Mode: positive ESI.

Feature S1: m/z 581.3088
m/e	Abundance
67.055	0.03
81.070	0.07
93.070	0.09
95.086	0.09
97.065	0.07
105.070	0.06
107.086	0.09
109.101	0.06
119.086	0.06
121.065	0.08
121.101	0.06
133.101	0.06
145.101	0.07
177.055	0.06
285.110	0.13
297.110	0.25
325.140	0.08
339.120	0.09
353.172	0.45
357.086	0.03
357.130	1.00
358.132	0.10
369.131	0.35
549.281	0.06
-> Low-mass fragments fit 145.101 C11H13+, 121.065 C8H9O+, 119.086 C9H11+, 109.101 C8H13+, 107.086 C8H11+, 105.070 C8H9+, 97.065 C6H9O+, 95.086 C7H11+, 93.070 C7H9+, 81.070 C6H9+. Elutes at 393 s.

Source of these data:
Organism or sample type: Euphorbiaceae
Instrument: Q-Exactive Plus
Preparation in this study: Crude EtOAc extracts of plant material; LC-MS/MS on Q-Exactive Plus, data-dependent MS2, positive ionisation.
Method: Q-Exactive Plus, ddMS2, positive mode
Material: plant crude extract
Setting: New Caledonia
Extract: ethyl acetate
Project: New Caledonian Euphorbiaceae part2
Repository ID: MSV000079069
